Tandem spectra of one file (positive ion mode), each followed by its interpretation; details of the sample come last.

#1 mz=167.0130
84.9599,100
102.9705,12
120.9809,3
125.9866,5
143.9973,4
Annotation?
Likely inorganic or metal-containing ion. Confidence 0.80. Elutes at 5.9 min.

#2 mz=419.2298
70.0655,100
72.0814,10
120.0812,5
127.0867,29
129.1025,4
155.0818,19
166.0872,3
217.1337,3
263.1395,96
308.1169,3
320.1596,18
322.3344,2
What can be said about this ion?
Small ions: 155.0818 C7H11N2O2+, 127.0867 C6H11N2O+, 120.0812 C8H10N+, 70.0655 C4H8N+. Often a marker: 70.0655 (proline immonium); isomers are possible. Elutes at 4.3 min.

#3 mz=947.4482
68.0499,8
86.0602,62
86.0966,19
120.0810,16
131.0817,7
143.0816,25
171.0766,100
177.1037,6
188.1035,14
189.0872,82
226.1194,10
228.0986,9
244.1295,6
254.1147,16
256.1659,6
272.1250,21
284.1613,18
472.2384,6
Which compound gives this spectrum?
Tentatively CC(C)CC(NC(=O)CNC(=O)C1CC(O)CN1C(=O)C(NC(=O)CNC(=O)C1CC(O)CN1C(=O)C(Cc1ccccc1)NC(=O)CN)C(C)O)C(=O)N1CC(O)CC1C(=O)NCC(=O)O or a related isomer (C42H62N10O15, [M+H]+). Class: Carboxylic acids and derivatives. Confidence 0.54. Elutes at 4.4 min.
Candidates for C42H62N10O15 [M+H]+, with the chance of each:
0.54 CC(C)CC(NC(=O)CNC(=O)C1CC(O)CN1C(=O)C(NC(=O)CNC(=O)C1CC(O)CN1C(=O)C(Cc1ccccc1)NC(=O)CN)C(C)O)C(=O)N1CC(O)CC1C(=O)NCC(=O)O
0.46 none of these
Peaks:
68.0499 C4H6N+
86.0602 C4H8NO+
86.0966 C5H12N+
120.0810 C8H10N+
131.0817 C5H11N2O2+
143.0816 C6H11N2O2+
171.0766 C7H11N2O3+
188.1035 C7H14N3O3+
189.0872 C7H13N2O4+
226.1194 C10H16N3O3+
244.1295 C10H18N3O4+
256.1659 C12H22N3O3+

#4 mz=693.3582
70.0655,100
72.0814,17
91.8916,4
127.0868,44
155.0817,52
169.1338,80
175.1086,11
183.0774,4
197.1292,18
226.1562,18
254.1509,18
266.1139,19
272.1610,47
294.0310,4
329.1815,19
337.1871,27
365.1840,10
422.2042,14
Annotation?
C31H49N8O10+; most likely C31H48N8O10 as [M+H]+. No structure assigned. Class: Polypeptides. Confidence 0.82. Elutes at 4.6 min.
Candidates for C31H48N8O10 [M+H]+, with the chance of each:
0.14 CC(C)C(NC(=O)C1CCCN1C(=O)CNC(=O)C1CCC(=O)N1)C(=O)NCC(=O)N1CCCC1C(=O)NC(C(=O)NCC(=O)O)C(C)C (in silico)
0.86 none of these
Peaks:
70.0655 C4H8N+
72.0814 C4H10N+
127.0868 C6H11N2O+
155.0817 C7H11N2O2+
169.1338 C9H17N2O+
175.1086 C7H15N2O3+
197.1292 C10H17N2O2+
254.1509 C12H20N3O3+
266.1139 C12H16N3O4+
272.1610 C12H22N3O4+
337.1871 C16H25N4O4+
365.1840 C18H21N8O+
422.2042 C19H28N5O6+

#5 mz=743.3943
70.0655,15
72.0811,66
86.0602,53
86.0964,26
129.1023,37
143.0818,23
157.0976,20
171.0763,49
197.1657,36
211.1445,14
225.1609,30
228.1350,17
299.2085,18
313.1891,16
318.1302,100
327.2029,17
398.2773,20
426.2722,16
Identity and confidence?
Best ion formula, uncertain: C32H55N8O12+. This spectrum alone may not be enough to confirm it. Confidence 0.55. Elutes at 4.2 min.
Peaks:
70.0655 C4H8N+
72.0811 C4H10N+
86.0602 C4H8NO+
86.0964 C5H12N+
129.1023 C6H13N2O+
143.0818 C6H11N2O2+
157.0976 C7H13N2O2+
171.0763 C7H11N2O3+
197.1657 C11H21N2O+
211.1445 C11H19N2O2+
225.1609 C12H21N2O2+
228.1350 C10H18N3O3+
299.2085 C14H27N4O3+
313.1891 C15H21N8+
318.1302 C12H20N3O7+
327.2029 C15H27N4O4+
398.2773 C19H36N5O4+
426.2722 C20H36N5O5+

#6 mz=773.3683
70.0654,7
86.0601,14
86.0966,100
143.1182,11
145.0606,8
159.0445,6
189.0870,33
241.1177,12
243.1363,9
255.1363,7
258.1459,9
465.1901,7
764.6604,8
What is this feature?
Best ion formula, uncertain: C32H53N8O14+. Confidence 0.52. Elutes at 4.6 min.
Peaks:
70.0654 C4H8N+
86.0601 C4H8NO+
86.0966 C5H12N+
143.1182 C7H15N2O+
145.0606 C5H9N2O3+
159.0445 C10H7O2+
189.0870 C7H13N2O4+
241.1177 C11H17N2O4+
243.1363 C12H15N6+
255.1363 C13H15N6+
465.1901 C11H29N8O12+

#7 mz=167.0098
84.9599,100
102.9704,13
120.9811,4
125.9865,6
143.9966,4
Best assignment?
Reads as calcium adduct ion (CaC3H8N2O2Na+). Confidence 0.86. Elutes at 4.8 min.

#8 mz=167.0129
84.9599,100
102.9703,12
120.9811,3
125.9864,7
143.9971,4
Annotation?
Likely inorganic or metal-containing ion. Confidence 0.80. Elutes at 5.0 min.

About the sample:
MS platform: Q Exactive
Study design: Three Paenibacillus species were grown in spent coffee grounds and sampled over an 8-day incubation. Uninoculated coffee grounds and culture medium blanks serve as controls to see how each bacterium changes the coffee metabolome.
Run type: medium control
Time: 8 days
Method: C18 positive mode Q Exactive
Extract: methanol-water 4:1
Material: spent coffee grounds
Study: Paenibacillus in spent coffee grounds
Accession: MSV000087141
